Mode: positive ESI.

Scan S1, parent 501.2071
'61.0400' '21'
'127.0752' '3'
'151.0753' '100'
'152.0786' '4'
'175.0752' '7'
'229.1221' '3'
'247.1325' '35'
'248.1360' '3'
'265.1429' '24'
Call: Formula candidates: C22H33N2O11+ (97% of fragment height). Under C22H33N2O11+: assigned ions: 265.1429 C15H21O4+, 247.1325 C15H19O3+, 175.0752 C11H11O2+, 151.0753 C9H11O2+. It comes off at 3.5 min.

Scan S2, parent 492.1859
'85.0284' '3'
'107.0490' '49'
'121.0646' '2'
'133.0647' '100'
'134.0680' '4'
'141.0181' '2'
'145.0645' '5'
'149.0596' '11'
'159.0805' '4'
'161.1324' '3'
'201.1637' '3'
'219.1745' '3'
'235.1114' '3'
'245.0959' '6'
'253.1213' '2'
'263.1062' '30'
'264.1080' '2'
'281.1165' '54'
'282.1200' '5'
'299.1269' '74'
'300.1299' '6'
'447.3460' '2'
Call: Tentatively Enterolactone 3''-glucuronide, O=C1OCC(Cc2cccc(OC3OC(C(=O)O)C(O)C(O)C3O)c2)C1Cc1cccc(O)c1 or a related isomer (C24H26O10, [M+NH4]+). Likely class: Lignan glycosides. It comes off at 3.5 min.
Fragment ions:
- 107.0490 C7H7O+
- 133.0647 C9H9O+
- 145.0645 C10H9O+
- 149.0596 C9H9O2+
- 159.0805 C11H11O+
- 245.0959 C18H13O+
- 263.1062 C18H15O2+
- 281.1165 C18H17O3+
- 299.1269 C18H19O4+
Ranked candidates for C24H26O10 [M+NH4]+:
- Enterolactone 3''-glucuronide, O=C1OCC(Cc2cccc(OC3OC(C(=O)O)C(O)C(O)C3O)c2)C1Cc1cccc(O)c1 (0.26)
- Enterolactone 3'-glucuronide, O=C1OCC(Cc2cccc(O)c2)C1Cc1cccc(OC2OC(C(=O)O)C(O)C(O)C2O)c1 (0.24)
- not listed (0.50)

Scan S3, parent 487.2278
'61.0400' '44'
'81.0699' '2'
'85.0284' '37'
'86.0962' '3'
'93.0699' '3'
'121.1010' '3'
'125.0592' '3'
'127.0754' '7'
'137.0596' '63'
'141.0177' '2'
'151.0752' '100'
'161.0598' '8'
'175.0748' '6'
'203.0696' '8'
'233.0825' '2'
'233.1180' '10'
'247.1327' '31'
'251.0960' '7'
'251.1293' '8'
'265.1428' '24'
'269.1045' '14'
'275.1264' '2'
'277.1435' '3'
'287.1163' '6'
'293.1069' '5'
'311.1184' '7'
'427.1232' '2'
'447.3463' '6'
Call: Fragments with one fitting formula: 127.0754 C7H11O2+, 85.0284 C4H5O2+. It comes off at 3.4 min.

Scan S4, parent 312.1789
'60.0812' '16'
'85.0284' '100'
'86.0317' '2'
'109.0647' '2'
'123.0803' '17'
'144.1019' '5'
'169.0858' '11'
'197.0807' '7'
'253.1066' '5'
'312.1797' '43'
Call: Ion formula probably C16H26NO5+. It comes off at 3.3 min.
Fragment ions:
- 60.0812 C3H10N+
- 85.0284 C4H5O2+
- 123.0803 C8H11O+
- 144.1019 C7H14NO2+
- 169.0858 C9H13O3+
- 197.0807 C10H13O4+
- 253.1066 C13H17O5+
- 312.1797 C16H26NO5+ (precursor)

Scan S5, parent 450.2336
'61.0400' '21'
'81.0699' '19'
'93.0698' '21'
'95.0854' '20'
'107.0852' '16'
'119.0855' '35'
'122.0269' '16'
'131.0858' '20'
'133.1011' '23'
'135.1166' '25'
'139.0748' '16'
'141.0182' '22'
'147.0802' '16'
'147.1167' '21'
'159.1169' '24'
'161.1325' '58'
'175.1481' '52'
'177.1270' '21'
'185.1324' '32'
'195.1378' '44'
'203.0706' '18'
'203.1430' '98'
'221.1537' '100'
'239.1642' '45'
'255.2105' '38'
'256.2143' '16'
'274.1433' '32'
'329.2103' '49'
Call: Ion formula probably C20H36NO10+. It comes off at 3.5 min.
Fragment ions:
- 81.0699 C6H9+
- 93.0698 C7H9+
- 95.0854 C7H11+
- 107.0852 C8H11+
- 119.0855 C9H11+
- 131.0858 C10H11+
- 133.1011 C10H13+
- 135.1166 C10H15+
- 139.0748 C8H11O2+
- 141.0182 C6H5O4+
- 147.0802 C10H11O+
- 147.1167 C11H15+
- 159.1169 C12H15+
- 161.1325 C12H17+
- 175.1481 C13H19+
- 177.1270 C12H17O+
- 185.1324 C14H17+
- 195.1378 C12H19O2+
- 203.0706 C12H11O3+
- 203.1430 C14H19O+
- 221.1537 C14H21O2+
- 239.1642 C14H23O3+
- 255.2105 C19H27+

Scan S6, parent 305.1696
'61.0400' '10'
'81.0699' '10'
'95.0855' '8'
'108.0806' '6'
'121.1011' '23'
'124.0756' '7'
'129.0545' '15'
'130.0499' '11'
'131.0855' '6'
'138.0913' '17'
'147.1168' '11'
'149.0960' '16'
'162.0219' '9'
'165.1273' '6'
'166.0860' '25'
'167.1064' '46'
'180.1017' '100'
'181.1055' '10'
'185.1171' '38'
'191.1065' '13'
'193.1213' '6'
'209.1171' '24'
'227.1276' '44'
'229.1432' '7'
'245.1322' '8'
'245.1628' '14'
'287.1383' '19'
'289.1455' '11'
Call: Formula candidates: C13H25N2O6+ (88% of fragment height). Fragments with one fitting formula: 165.1273 C11H17O+, 149.0960 C10H13O+, 147.1168 C11H15+, 138.0913 C8H12NO+, 131.0855 C10H11+, 130.0499 C5H8NO3+, 129.0545 C6H9O3+, 124.0756 C7H10NO+, 121.1011 C9H13+, 108.0806 C7H10N+, 95.0855 C7H11+, 81.0699 C6H9+. It comes off at 3.4 min.

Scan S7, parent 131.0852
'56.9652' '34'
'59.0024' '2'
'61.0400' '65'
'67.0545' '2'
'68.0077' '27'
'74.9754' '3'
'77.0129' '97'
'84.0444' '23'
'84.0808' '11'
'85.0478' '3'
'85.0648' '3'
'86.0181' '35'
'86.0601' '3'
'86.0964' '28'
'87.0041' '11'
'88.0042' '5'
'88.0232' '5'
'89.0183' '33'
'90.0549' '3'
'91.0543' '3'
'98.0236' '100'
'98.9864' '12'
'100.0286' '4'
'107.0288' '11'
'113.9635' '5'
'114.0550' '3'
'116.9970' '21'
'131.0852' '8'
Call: Not annotated. It comes off at 3.4 min.

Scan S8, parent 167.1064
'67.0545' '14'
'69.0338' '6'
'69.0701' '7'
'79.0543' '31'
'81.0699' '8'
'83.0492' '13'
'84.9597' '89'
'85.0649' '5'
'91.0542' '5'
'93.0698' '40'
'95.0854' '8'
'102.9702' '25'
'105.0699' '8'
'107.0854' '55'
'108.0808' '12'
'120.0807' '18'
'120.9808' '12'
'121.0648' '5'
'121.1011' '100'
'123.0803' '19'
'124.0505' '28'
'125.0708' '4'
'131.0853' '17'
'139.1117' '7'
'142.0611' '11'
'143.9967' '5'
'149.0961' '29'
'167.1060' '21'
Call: Precursor loses H2O to 149.0961, 2 H2O to 131.0853, CH2O2 to 121.1011, C2H4O2 to 107.0854. Fragments with one fitting formula: 149.0961 C10H13O+, 139.1117 C9H15O+, 124.0505 C5H6N3O+, 123.0803 C8H11O+, 121.1011 C9H13+, 121.0648 C8H9O+, 120.0807 C8H10N+, 108.0808 C7H10N+, 107.0854 C8H11+, 105.0699 C8H9+, 95.0854 C7H11+, 93.0698 C7H9+, 91.0542 C7H7+, 85.0649 C5H9O+, 83.0492 C5H7O+, 81.0699 C6H9+, 79.0543 C6H7+, 69.0701 C5H9+, 69.0338 C4H5O+, 67.0545 C5H7+. It comes off at 3.4 min.

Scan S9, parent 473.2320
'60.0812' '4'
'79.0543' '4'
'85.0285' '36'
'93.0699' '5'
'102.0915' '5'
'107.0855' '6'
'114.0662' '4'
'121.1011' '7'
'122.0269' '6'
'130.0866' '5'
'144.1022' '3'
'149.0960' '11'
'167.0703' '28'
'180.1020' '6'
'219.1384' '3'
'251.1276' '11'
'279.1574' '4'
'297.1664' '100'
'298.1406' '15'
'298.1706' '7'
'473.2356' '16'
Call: Fragments with one fitting formula: 149.0960 C10H13O+, 121.1011 C9H13+, 107.0855 C8H11+, 102.0915 C5H12NO+, 93.0699 C7H9+, 85.0285 C4H5O2+. It comes off at 3.5 min.

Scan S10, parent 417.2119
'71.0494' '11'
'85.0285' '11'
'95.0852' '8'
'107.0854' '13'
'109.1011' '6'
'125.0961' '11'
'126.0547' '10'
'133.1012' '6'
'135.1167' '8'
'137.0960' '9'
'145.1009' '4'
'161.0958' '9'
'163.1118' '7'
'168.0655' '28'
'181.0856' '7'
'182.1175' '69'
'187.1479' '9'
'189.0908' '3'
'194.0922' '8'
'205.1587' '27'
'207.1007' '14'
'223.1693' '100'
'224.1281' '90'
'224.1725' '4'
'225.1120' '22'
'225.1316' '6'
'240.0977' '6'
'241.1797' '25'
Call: Composition C20H33O9+; not identified further. This scan alone may not settle the call. It comes off at 3.4 min.
Fragment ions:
- 71.0494 C4H7O+
- 85.0285 C4H5O2+
- 95.0852 C7H11+
- 107.0854 C8H11+
- 109.1011 C8H13+
- 125.0961 C8H13O+
- 133.1012 C10H13+
- 135.1167 C10H15+
- 137.0960 C9H13O+
- 161.0958 C11H13O+
- 163.1118 C11H15O+
- 181.0856 C10H13O3+
- 187.1479 C14H19+
- 205.1587 C14H21O+
- 207.1007 C12H15O3+
- 223.1693 C14H23O2+
- 225.1120 C12H17O4+
- 241.1797 C14H25O3+

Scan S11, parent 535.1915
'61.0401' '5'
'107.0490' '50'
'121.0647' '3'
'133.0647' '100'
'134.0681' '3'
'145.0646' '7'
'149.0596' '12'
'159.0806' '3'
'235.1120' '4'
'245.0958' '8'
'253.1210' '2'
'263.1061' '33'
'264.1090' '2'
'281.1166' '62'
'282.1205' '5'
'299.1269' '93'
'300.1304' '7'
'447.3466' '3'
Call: [2M+H]+ of C13H17NO3S; best candidate, uncertain: N-phenylacetyl-methionine, CSCCC(NC(=O)Cc1ccccc1)C(=O)O. Another ion of the same compound would help confirm this. It comes off at 3.5 min.
Fragment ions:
- 107.0490 C7H7O+
- 133.0647 C9H9O+
- 145.0646 C10H9O+
- 149.0596 C9H9O2+

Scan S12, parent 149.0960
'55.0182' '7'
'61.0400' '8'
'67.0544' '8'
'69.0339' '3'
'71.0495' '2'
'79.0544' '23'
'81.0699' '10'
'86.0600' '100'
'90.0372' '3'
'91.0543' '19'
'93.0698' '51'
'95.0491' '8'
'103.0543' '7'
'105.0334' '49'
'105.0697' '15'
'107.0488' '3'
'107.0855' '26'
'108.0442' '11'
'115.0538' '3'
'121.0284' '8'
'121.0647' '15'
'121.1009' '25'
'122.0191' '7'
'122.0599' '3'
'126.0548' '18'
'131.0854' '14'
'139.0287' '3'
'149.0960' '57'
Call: Composition C10H13O+; not identified further. It comes off at 3.4 min.
Fragment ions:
- 55.0182 C3H3O+
- 67.0544 C5H7+
- 79.0544 C6H7+
- 81.0699 C6H9+
- 91.0543 C7H7+
- 93.0698 C7H9+
- 95.0491 C6H7O+
- 103.0543 C8H7+
- 105.0334 C7H5O+
- 105.0697 C8H9+
- 107.0855 C8H11+
- 121.0647 C8H9O+
- 121.1009 C9H13+
- 131.0854 C10H11+
- 149.0960 C10H13O+ (precursor)

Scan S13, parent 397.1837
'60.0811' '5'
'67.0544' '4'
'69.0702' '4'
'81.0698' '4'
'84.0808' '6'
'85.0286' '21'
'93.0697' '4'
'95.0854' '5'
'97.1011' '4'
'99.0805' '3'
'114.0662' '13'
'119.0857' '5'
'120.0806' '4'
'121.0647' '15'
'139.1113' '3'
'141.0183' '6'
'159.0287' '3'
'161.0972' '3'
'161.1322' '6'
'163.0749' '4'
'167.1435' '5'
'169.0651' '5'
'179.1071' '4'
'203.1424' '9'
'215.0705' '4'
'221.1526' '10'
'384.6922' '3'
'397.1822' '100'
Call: Precursor loses C6H8O6 to 221.1526. Fragments with one fitting formula: 167.1435 C11H19O+, 161.1322 C12H17+, 141.0183 C6H5O4+, 121.0647 C8H9O+, 120.0806 C8H10N+, 119.0857 C9H11+, 114.0662 C4H8N3O+, 99.0805 C6H11O+, 97.1011 C7H13+, 95.0854 C7H11+, 93.0697 C7H9+, 85.0286 C4H5O2+, 84.0808 C5H10N+, 81.0698 C6H9+, 69.0702 C5H9+, 67.0544 C5H7+, 60.0811 C3H10N+. It comes off at 3.5 min.

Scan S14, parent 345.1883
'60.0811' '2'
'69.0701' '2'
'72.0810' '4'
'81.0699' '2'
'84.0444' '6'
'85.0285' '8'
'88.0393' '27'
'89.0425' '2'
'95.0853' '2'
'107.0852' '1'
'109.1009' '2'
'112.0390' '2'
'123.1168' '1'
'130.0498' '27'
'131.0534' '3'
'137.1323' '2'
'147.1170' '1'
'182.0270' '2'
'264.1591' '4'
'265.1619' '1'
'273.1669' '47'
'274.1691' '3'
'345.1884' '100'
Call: Ion formula probably C15H30NaO7+. Another ion of the same compound would help confirm this. It comes off at 3.4 min.

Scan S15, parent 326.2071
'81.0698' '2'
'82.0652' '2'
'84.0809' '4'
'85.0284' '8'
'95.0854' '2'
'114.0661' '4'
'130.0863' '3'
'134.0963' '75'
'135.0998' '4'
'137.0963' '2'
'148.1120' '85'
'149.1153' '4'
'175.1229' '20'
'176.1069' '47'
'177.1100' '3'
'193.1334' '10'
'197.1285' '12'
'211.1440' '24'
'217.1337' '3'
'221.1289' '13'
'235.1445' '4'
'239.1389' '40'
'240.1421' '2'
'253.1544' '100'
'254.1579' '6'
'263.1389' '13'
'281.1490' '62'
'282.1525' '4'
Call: Ion formula probably C16H28N3O4+. It comes off at 3.3 min.
Fragment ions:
- 84.0809 C5H10N+
- 85.0284 C4H5O2+
- 134.0963 C9H12N+
- 148.1120 C10H14N+
- 175.1229 C11H15N2+
- 176.1069 C11H14NO+
- 193.1334 C11H17N2O+
- 197.1285 C10H17N2O2+
- 211.1440 C11H19N2O2+
- 221.1289 C12H17N2O2+
- 235.1445 C13H19N2O2+
- 239.1389 C12H19N2O3+
- 253.1544 C13H21N2O3+
- 263.1389 C14H19N2O3+
- 281.1490 C14H21N2O4+

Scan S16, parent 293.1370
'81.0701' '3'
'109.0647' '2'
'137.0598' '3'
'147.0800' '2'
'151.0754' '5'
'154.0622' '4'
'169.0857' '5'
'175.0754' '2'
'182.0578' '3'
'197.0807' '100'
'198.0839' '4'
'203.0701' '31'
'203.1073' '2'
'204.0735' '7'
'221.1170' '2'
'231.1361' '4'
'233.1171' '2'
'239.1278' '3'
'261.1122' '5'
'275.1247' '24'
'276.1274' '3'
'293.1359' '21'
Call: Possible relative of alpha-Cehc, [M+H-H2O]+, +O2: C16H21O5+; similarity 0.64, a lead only. Formula candidates: C16H21O5+ (74% of fragment height). Top candidate: [M+H]+ of C16H20O5. Under C16H21O5+: fragment formulas: 261.1122 C15H17O4+, 203.0701 C12H11O3+, 197.0807 C10H13O4+, 169.0857 C9H13O3+, 151.0754 C9H11O2+. It comes off at 3.3 min.

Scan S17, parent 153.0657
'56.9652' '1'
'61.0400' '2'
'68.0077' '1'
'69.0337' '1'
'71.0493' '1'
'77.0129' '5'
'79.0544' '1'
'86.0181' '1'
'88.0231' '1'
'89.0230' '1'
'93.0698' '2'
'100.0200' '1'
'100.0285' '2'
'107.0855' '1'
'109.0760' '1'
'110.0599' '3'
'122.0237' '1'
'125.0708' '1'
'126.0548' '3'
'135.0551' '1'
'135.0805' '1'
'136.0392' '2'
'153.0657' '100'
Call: [M+H]+ of C7H8N2O2, probably N1-Methyl-2-pyridone-5-carboxamide, Cn1cc(C(N)=O)ccc1=O. It comes off at 3.4 min.
Fragment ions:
- 69.0337 C4H5O+
- 71.0493 C4H7O+
- 77.0129 C4HN2+
- 79.0544 C6H7+
- 109.0760 C6H9N2+
- 110.0599 C6H8NO+
- 122.0237 C6H4NO2+
- 125.0708 C6H9N2O+
- 126.0548 C6H8NO2+
- 135.0551 C7H7N2O+
- 136.0392 C7H6NO2+
- 153.0657 C7H9N2O2+ (precursor)
Ranked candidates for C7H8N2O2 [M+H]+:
- N1-Methyl-2-pyridone-5-carboxamide, Cn1cc(C(N)=O)ccc1=O (0.85)
- not listed (0.15)

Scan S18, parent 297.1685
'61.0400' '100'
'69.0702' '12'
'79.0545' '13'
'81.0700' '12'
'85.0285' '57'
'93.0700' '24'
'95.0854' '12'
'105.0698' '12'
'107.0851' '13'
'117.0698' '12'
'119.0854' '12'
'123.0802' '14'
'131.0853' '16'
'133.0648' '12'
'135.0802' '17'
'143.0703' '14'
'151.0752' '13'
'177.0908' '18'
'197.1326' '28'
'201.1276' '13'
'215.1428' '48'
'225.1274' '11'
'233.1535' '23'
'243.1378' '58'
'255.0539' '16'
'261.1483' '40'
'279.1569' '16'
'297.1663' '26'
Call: Precursor loses 2 H2O to 261.1483, 3 H2O to 243.1378, CH2O2 + H2O to 233.1535. Fragments with one fitting formula: 143.0703 C7H11O3+, 135.0802 C9H11O+, 131.0853 C10H11+, 123.0802 C8H11O+, 119.0854 C9H11+, 117.0698 C9H9+, 107.0851 C8H11+, 105.0698 C8H9+, 95.0854 C7H11+, 93.0700 C7H9+, 85.0285 C4H5O2+, 81.0700 C6H9+, 79.0545 C6H7+, 69.0702 C5H9+. It comes off at 3.3 min.

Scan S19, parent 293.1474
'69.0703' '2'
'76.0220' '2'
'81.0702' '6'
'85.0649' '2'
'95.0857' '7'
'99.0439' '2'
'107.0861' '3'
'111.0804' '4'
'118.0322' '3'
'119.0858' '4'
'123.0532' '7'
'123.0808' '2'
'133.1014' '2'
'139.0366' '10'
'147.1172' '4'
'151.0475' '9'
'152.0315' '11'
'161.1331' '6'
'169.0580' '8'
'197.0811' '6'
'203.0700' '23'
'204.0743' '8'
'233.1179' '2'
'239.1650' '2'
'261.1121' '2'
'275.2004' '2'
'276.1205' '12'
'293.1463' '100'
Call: A weak lead: FA 8:1 amide of glutamine, C13H22N2O4, [M+Na]+. It comes off at 3.5 min.
Fragment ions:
- 69.0703 C5H9+
- 81.0702 C6H9+
- 85.0649 C5H9O+
- 95.0857 C7H11+
- 99.0439 C5H7O2+
- 107.0861 C8H11+
- 111.0804 C7H11O+
- 119.0858 C9H11+
- 123.0532 C4H8N2NaO+
- 123.0808 C8H11O+
- 133.1014 C10H13+
- 139.0366 C5H8NaO3+
- 147.1172 C11H15+
- 151.0475 C5H8N2NaO2+
- 152.0315 C5H7NNaO3+
- 161.1331 C12H17+
- 169.0580 C5H10N2NaO3+
- 197.0811 C10H13O4+
- 276.1205 C13H19NNaO4+
- 293.1463 C13H22N2NaO4+ (precursor)

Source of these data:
Source: Homo sapiens
Mass spectrometer: Q Exactive
Sample: method: C18 RP-UHPLC, positive mode, Q Exactive; material: urine
Project: IIN - Seed Urine Data
Keywords: Urine, Diabetes, Human
